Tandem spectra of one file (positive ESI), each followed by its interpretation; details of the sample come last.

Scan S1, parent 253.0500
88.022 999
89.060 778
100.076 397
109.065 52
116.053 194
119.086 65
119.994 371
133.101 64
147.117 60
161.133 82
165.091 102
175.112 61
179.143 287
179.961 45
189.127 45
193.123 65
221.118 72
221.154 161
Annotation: Fragments with one fitting formula: 100.076 C5H10NO+, 89.060 C4H9O2+. Possible markers: 89.060 (polyethylene glycol unit). Formula: undetermined. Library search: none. tR 8.5 min.

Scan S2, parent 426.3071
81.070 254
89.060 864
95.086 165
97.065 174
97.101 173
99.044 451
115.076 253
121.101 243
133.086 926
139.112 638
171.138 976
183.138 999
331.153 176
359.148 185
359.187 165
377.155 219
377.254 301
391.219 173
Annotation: Fragments with one fitting formula: 171.138 C10H19O2+, 139.112 C9H15O+, 133.086 C6H13O3+, 121.101 C9H13+, 115.076 C6H11O2+, 99.044 C5H7O2+, 97.101 C7H13+, 97.065 C6H9O+, 95.086 C7H11+, 89.060 C4H9O2+, 81.070 C6H9+. Possible markers: 133.086 (polyethylene glycol unit), 89.060 (polyethylene glycol unit). Formula: undetermined. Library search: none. tR 8.4 min.

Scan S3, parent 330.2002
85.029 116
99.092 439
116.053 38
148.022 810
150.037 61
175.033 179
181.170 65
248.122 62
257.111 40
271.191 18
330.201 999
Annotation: Fragments with one fitting formula: 99.092 C5H11N2+, 85.029 C4H5O2+. Formula: undetermined. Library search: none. tR 8.4 min.

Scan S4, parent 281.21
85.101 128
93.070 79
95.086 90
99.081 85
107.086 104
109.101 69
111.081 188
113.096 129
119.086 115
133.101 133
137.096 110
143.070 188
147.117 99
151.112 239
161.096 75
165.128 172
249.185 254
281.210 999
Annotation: Fragments with one fitting formula: 165.128 C11H17O+, 151.112 C10H15O+, 147.117 C11H15+, 143.070 C7H11O3+, 137.096 C9H13O+, 133.101 C10H13+, 119.086 C9H11+, 113.096 C7H13O+, 111.081 C7H11O+, 109.101 C8H13+, 107.086 C8H11+, 99.081 C6H11O+, 95.086 C7H11+, 93.070 C7H9+, 85.101 C6H13+. Formula: undetermined. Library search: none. tR 8.4 min.

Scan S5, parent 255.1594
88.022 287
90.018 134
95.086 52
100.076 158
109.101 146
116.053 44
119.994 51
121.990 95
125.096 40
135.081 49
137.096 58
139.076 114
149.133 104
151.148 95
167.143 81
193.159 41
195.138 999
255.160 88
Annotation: Fragments with one fitting formula: 167.143 C11H19O+, 151.148 C11H19+, 149.133 C11H17+, 137.096 C9H13O+, 109.101 C8H13+, 95.086 C7H11+. Formula: undetermined. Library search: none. tR 8.5 min.

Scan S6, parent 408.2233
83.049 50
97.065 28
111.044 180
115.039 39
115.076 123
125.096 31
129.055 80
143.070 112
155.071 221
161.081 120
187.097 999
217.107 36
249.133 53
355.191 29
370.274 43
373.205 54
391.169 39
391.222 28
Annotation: Fragments with one fitting formula: 161.081 C7H13O4+, 155.071 C8H11O3+, 143.070 C7H11O3+, 129.055 C6H9O3+, 115.076 C6H11O2+, 111.044 C6H7O2+, 83.049 C5H7O+. Formula: undetermined. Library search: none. tR 8.5 min.

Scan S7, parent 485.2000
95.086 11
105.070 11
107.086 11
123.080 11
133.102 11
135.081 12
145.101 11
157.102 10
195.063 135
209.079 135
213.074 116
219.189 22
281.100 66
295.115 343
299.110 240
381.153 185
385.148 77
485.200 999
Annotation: Formula: undetermined. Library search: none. tR 8.5 min.

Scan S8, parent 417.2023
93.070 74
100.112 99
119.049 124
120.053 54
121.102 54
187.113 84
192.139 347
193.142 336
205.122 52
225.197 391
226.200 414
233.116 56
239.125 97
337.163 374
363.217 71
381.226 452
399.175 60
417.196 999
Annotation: Fragments with one fitting formula: 121.102 C9H13+, 100.112 C6H14N+, 93.070 C7H9+. Formula: undetermined. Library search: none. tR 8.5 min.

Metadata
Source given for the study: environmental samples
Acquired on: Q Exactive
Study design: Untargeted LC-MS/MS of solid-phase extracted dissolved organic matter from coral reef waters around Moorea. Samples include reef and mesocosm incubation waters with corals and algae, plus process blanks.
Preparation in this study: Water samples extracted by solid-phase extraction (PPL), analyzed by LC-MS/MS on a Q Exactive, positive-mode data-dependent acquisition.
Setting: coral reef, Moorea
Material: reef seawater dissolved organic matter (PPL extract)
Extract: solid-phase extraction (PPL)
Data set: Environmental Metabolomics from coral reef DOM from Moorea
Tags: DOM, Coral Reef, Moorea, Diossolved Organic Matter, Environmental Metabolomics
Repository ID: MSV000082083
